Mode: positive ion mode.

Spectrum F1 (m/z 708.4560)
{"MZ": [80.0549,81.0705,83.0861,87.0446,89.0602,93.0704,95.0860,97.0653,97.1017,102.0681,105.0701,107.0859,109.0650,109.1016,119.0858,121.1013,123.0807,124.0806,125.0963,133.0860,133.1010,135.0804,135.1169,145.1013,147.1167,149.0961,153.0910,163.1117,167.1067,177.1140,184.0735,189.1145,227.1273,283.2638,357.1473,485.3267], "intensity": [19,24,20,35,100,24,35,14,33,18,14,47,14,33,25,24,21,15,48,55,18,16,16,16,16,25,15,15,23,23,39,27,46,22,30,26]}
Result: Small ions: 149.0961 C10H13O+, 147.1167 C11H15+, 145.1013 C11H13+, 135.1169 C10H15+, 133.1010 C10H13+, 133.0860 C6H13O3+, 121.1013 C9H13+, 119.0858 C9H11+, 109.1016 C8H13+, 109.0650 C7H9O+, 107.0859 C8H11+, 105.0701 C8H9+, 97.1017 C7H13+, 97.0653 C6H9O+, 95.0860 C7H11+, 93.0704 C7H9+, 89.0602 C4H9O2+, 87.0446 C4H7O2+, 83.0861 C6H11+, 81.0705 C6H9+. Possible markers: 133.0860 (polyethylene glycol unit), 89.0602 (polyethylene glycol unit). Eluted at 5.2 min.

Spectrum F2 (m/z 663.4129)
{"MZ": [83.0861,85.1017,87.0446,89.0602,90.0635,97.1017,99.1171,111.1171,117.0912,131.0703,133.0860,134.0893,169.1951,177.1121,184.0732,213.2213,221.1381,257.2472,301.2734,415.2534,543.3867,544.3906,584.4701], "intensity": [2,16,8,100,4,4,3,3,7,2,54,3,2,18,2,2,4,6,3,3,14,5,4], "ann": ["","C6H13+","C4H7O2+","C4H9O2+","","C7H13+","","","C6H13O2+","","C6H13O3+","","","C8H17O4+","","","","C16H33O2+","","","","",""]}
Result: Tentative composition C30H63O15+. A better scan would help confirm this. Eluted at 5.5 min.

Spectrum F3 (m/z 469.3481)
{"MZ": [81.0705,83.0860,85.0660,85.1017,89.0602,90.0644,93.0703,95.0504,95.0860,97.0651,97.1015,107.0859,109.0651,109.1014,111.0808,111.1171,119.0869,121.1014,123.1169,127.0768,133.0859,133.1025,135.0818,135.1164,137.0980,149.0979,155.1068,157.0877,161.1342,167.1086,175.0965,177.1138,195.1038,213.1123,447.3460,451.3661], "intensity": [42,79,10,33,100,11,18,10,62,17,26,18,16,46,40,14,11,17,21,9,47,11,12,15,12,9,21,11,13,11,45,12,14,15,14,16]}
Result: Small ions: 155.1068 C9H15O2+, 135.1164 C10H15+, 133.0859 C6H13O3+, 123.1169 C9H15+, 121.1014 C9H13+, 111.1171 C8H15+, 111.0808 C7H11O+, 109.1014 C8H13+, 109.0651 C7H9O+, 107.0859 C8H11+, 97.1015 C7H13+, 97.0651 C6H9O+, 95.0860 C7H11+, 93.0703 C7H9+, 89.0602 C4H9O2+, 85.1017 C6H13+, 83.0860 C6H11+, 81.0705 C6H9+. Possible markers: 133.0859 (polyethylene glycol unit), 89.0602 (polyethylene glycol unit). Eluted at 5.8 min.

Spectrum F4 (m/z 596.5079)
{"MZ": [83.0861,85.1017,87.0446,89.0602,90.0635,97.1016,99.1173,107.0705,111.1171,117.0913,133.0860,134.0893,177.1120,178.1154,221.1380,239.1489,269.2844,283.1746,313.3095,327.2008,328.2053,357.3365,447.3457,517.3483,551.4514,552.4545,596.5093], "intensity": [4,17,10,100,6,7,2,3,4,6,65,6,21,3,4,3,2,3,6,10,2,4,3,2,16,6,29], "ann": ["C6H11+","C6H13+","C4H7O2+","","","C7H13+","","","C8H15+","C6H13O2+","","","","","","","","","C20H41O2+","C14H31O8+","","","","","C30H63O8+ (C2H7N lost)","","C32H70NO8+ (precursor)"]}
Result: Tentatively CCCCCCCCCCCCCCCCCCOCCOCCOCCOCCOCCOCCOCCO or a related isomer (C32H66O8, [M+NH4]+). Likely class: Organooxygen compounds. Eluted at 6.0 min.
Candidates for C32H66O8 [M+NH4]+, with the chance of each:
- CCCCCCCCCCCCCCCCCCOCCOCCOCCOCCOCCOCCOCCO 0.64
- something else 0.36

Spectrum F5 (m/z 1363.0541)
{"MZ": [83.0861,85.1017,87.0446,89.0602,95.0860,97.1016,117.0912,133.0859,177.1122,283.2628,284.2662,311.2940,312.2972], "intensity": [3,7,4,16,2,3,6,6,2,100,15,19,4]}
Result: Small ions: 133.0859 C6H13O3+, 117.0912 C6H13O2+, 89.0602 C4H9O2+, 85.1017 C6H13+. Possible markers: 89.0602 (polyethylene glycol unit). Eluted at 6.2 min.

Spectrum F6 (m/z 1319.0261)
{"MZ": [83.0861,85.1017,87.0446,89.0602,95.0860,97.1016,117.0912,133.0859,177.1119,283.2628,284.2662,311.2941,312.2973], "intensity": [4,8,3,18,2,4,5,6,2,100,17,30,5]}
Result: Small ions: 133.0859 C6H13O3+, 89.0602 C4H9O2+, 85.1017 C6H13+. Possible markers: 89.0602 (polyethylene glycol unit). Eluted at 6.4 min.

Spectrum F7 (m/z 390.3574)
{"MZ": [83.0862,85.1017,87.0446,88.0480,89.0602,97.1017,131.0704,132.0738,133.0860,149.0234,149.0809,150.0267,151.0965,167.0339,373.3318,375.3461], "intensity": [2,10,72,4,35,3,43,3,10,100,3,7,22,12,2,5], "ann": ["","C6H13+","C4H7O2+","","","","C6H11O3+","","","","","","C6H15O4+","","",""]}
Result: Tentative composition C22H48NO4+. Eluted at 6.5 min.

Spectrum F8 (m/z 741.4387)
{"MZ": [89.0602,110.0727,112.0872,617.4592,618.4628,661.3317,661.3769,661.4857,662.4891,663.4912], "intensity": [3,2,5,19,5,3,3,100,45,7], "ann": ["","","","C32H66NaO9+ (C2H4O4S lost)","","","","C34H70NaO10+ (SO3 lost)","",""]}
Result: Tentative composition C34H70NaO13S+. This ion alone may not settle the call. Eluted at 6.6 min.

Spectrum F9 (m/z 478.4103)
{"MZ": [83.0861,85.1017,87.0446,88.0481,89.0602,97.1017,99.1182,111.1181,131.0704,133.0860,151.0985,175.0989,177.1119,219.1227,239.1485,313.3104,447.3568,463.3999,478.4096], "intensity": [4,17,100,5,59,5,2,3,17,27,5,3,6,9,9,4,3,11,4], "ann": ["C6H11+","C6H13+","C4H7O2+","","","C7H13+","","","C6H11O3+","","","","","C10H19O5+","C10H23O6+","","","","C26H56NO6+ (precursor)"]}
Result: Tentative composition C26H56NO6+. Eluted at 6.7 min.

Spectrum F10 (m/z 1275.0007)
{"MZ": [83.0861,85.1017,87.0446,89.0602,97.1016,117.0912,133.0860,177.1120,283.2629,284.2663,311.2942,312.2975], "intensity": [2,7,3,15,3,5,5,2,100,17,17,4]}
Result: Small ions: 133.0860 C6H13O3+, 89.0602 C4H9O2+, 85.1017 C6H13+. Eluted at 6.8 min.

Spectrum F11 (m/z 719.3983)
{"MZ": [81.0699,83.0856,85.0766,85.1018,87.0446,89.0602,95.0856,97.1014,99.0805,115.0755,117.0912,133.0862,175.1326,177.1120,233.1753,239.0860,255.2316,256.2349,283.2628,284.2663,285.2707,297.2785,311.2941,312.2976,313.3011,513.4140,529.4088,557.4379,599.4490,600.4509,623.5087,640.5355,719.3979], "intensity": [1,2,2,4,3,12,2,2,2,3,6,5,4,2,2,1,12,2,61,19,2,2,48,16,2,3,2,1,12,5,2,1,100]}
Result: Small ions: 133.0862 C6H13O3+, 117.0912 C6H13O2+, 115.0755 C6H11O2+, 89.0602 C4H9O2+, 87.0446 C4H7O2+, 85.1018 C6H13+. Possible markers: 89.0602 (polyethylene glycol unit). Eluted at 7.0 min.

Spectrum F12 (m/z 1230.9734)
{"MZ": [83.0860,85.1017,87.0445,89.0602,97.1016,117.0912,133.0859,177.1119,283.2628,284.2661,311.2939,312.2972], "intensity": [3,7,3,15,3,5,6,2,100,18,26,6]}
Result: Small ions: 133.0859 C6H13O3+, 89.0602 C4H9O2+, 85.1017 C6H13+. Eluted at 7.0 min.

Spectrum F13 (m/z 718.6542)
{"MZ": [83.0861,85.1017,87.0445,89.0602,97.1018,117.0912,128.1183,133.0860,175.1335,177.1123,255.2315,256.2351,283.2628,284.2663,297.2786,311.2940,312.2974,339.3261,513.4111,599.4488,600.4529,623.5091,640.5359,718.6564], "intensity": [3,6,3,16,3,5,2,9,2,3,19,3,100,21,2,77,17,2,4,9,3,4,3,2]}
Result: Tentative formulas, best first: C42H88NO7+ (score 0.64, explains 67%). Under C42H88NO7+: fragments: 311.2940 C20H39O2+, 283.2628 C18H35O2+, 255.2315 C16H31O2+, 117.0912 C6H13O2+, 85.1017 C6H13+. Eluted at 7.0 min.

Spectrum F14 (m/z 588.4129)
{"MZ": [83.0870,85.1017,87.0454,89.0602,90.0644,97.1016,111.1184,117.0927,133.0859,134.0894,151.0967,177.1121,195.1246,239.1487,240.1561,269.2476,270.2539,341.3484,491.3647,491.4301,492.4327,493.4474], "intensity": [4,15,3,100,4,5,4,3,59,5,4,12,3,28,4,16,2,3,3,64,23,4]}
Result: Small ions: 133.0859 C6H13O3+, 97.1016 C7H13+, 89.0602 C4H9O2+, 85.1017 C6H13+. Possible markers: 133.0859 (polyethylene glycol unit), 89.0602 (polyethylene glycol unit). Eluted at 7.0 min.

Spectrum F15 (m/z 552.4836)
{"MZ": [83.0870,85.1017,87.0446,89.0602,90.0643,97.1015,99.1182,107.0715,111.1184,113.1334,117.0926,133.0860,134.0911,177.1121,195.1259,221.1416,239.1517,283.1750,341.3395,535.4564,536.4576], "intensity": [3,17,8,100,4,6,3,3,3,2,3,56,5,19,3,3,3,17,5,13,6], "ann": ["","C6H13+","C4H7O2+","","","C7H13+","","","","","","","","","","","","C12H27O7+","","C30H63O7+ (NH3 lost)",""]}
Result: Likely CCCCCCCCCCCCCCCCCCOCCOCCOCCOCCOCCOCCO or a close isomer (C30H62O7, [M+NH4]+). Likely class: Organooxygen compounds. Eluted at 7.0 min.
Candidates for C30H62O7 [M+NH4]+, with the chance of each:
- CCCCCCCCCCCCCCCCCCOCCOCCOCCOCCOCCOCCO 0.71
- something else 0.29

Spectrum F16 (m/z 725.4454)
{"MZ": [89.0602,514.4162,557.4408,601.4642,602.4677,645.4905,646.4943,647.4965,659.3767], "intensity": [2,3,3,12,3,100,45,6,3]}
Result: Mass differences fit SO3 to 645.4905. Tentative formulas, best first: C43H67O5P2+ (score 0.08, explains 84%). Eluted at 7.1 min.

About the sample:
Listed for the study as a whole: Homo sapiens, environmental samples
MS platform: Orbitrap (Q-Exactive)
Preparation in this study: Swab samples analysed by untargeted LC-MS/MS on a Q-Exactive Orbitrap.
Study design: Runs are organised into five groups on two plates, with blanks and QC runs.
Material: swab
